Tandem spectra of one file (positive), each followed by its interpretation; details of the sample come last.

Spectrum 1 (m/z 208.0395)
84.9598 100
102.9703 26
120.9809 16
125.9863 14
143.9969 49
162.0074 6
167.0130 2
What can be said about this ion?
Reads as calcium adduct ion (CaC7H10N3O2+). Confidence 0.80. tR 1.0 min.

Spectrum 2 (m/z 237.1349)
81.0450 17 C4H5N2+
122.0714 31 C6H8N3+
123.0794 16 C6H9N3+•
124.0870 12 C6H10N3+
146.0604 10 C9H8NO+ (C2H9N3O lost)
172.9423 15
190.9532 22
209.1401 52 C10H17N4O+ (CO lost)
219.1238 19 C11H15N4O+ (H2O lost)
237.1336 100 C11H17N4O2+ precursor
Best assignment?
Ion C11H17N4O2+, likely [M+H]+ of C11H16N4O2; structure open. This scan alone may not settle the call. Confidence 0.81. tR 1.0 min.
Candidates for C11H16N4O2 [M+H]+, with the chance of each: CC(=O)C(C)N(C=O)Cc1cnc(C)nc1N (in silico), p=13%; CC(=CCO)N(C=O)Cc1cnc(C)nc1N (in silico), p=4%; none of these, p=83%

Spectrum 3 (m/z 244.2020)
83.0857 3
100.0759 3
100.1121 93 C6H14N+
111.0439 2
114.0913 4 C6H12NO+
117.1388 5 C6H17N2+
128.0708 5 C6H10NO2+
209.1650 32 C12H21N2O+ (H2O + NH3 lost)
227.1756 26 C12H23N2O2+ (NH3 lost)
244.2024 100 C12H26N3O2+ precursor
Annotation?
Tentatively N'-(6-aminohexyl)hexanediamide, NCCCCCCNC(=O)CCCCC(N)=O (C12H25N3O2, [M+H]+). Confidence 0.52. tR 1.2 min.
Candidates for C12H25N3O2 [M+H]+, with the chance of each: N'-(6-aminohexyl)hexanediamide, NCCCCCCNC(=O)CCCCC(N)=O, p=52%; none of these, p=48%

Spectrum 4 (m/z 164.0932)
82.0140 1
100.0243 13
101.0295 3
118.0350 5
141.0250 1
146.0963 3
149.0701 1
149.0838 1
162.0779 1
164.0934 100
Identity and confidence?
Composition C7H10N5+; not identified further. tR 1.2 min.

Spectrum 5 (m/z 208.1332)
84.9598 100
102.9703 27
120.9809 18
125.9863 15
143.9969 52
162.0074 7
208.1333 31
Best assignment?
Ion formula probably C12H18NO2+. Some main peaks are unassigned, so the spectrum may be mixed. tR 1.3 min.

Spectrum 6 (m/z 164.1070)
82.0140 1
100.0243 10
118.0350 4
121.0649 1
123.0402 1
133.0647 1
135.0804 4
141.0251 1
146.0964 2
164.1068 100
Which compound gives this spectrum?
Ion C10H14NO+, likely [M+H]+ of C10H13NO; structure open. tR 1.4 min.

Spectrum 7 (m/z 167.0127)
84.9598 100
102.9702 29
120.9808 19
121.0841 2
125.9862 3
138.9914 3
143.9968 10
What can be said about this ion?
Reads as inorganic or metal-containing ion. Confidence 0.80. tR 1.5 min.

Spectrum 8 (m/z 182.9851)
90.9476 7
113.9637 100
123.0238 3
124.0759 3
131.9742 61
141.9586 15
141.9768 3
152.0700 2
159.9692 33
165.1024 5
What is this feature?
Reads as inorganic or metal-containing ion. Confidence 0.80. tR 1.7 min.

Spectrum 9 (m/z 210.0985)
84.9597 2
86.9560 4
86.9640 2
126.0662 3 C5H8N3O+ (C3H4N2O lost)
154.0609 2 C6H8N3O2+ (C2H4N2 lost)
186.9650 2
192.1022 2
192.1385 3
195.0751 16 C7H9N5O2+•
210.0983 100 C8H12N5O2+ precursor
Annotation?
Ion C8H12N5O2+, likely [M+H]+ of C8H11N5O2; structure open. This scan alone may not settle the call. Confidence 0.90. tR 1.8 min.
Candidates for C8H11N5O2 [M+H]+, with the chance of each: 8-hydroxy-6-imino-1,3,9-trimethylpurin-2-one, Cn1c(=N)c2nc(O)n(C)c2n(C)c1=O, p=7%; 2-amino-6-methoxy-7,9-dimethylpurin-8-one, COc1nc(N)nc2c1n(C)c(=O)n2C, p=6%; 8-Aminocaffeine, Cn1c(=O)c2c(nc(N)n2C)n(C)c1=O, p=3%; none of these, p=84%

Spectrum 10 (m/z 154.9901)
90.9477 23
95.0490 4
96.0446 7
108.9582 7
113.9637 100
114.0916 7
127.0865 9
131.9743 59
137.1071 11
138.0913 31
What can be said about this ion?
Reads as iron adduct ion (FeC4H7N2O+). Confidence 0.92. tR 2.0 min.

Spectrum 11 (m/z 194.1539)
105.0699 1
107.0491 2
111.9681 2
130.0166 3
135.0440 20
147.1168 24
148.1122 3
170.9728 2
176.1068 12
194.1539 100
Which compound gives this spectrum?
Ion C12H20NO+, likely [M+H]+ of C12H19NO; structure open. tR 2.0 min.

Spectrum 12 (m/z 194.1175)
105.0700 4 C8H9+ (C3H7NO2 lost)
111.9684 3
130.0171 4
135.0440 35 C8H7O2+ (C3H9N lost)
147.1168 65
148.1122 5 C10H14N+ (CH2O2 lost)
159.1170 4
170.9732 4
176.1069 31 C11H14NO+ (H2O lost)
194.1176 100 C11H16NO2+ precursor
What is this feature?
Composition C11H16NO2+; not identified further. Confidence 1.00. tR 2.0 min.

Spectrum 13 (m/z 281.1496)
122.0713 4
123.0793 4
216.9505 1
221.0618 1
221.1284 1
234.9602 1
245.1285 33 C14H17N2O2+ (2 H2O lost)
263.1377 24
264.1220 2
281.1488 100 C14H21N2O4+ precursor
What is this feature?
Composition C14H21N2O4+; not identified further. This scan alone may not settle the call. Confidence 0.98. tR 2.1 min.

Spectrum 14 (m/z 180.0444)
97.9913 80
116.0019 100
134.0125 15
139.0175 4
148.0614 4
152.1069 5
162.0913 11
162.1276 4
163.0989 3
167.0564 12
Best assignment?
Reads as calcium adduct ion (CaC6H10N3O+). Confidence 0.90. tR 2.1 min.

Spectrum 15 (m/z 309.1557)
81.0448 3 C4H5N2+
122.0713 21 C6H8N3+
126.0220 3
149.0828 2
165.1136 14 C8H13N4+
184.0971 3 C9H14NO3+
279.1452 60 C13H19N4O3+ (CH2O lost)
291.0993 2
291.1391 3
309.1555 100 C14H21N4O4+ precursor
What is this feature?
Ion formula probably C14H21N4O4+. Confidence 0.85. tR 2.3 min.

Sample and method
Source given for the study: environmental samples
Instrument: Q Exactive
Sample: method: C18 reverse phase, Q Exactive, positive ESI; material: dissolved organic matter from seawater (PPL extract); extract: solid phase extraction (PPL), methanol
Study: Lab ETNP 2017 and 2018
Keywords: DOM, marine metabolomes
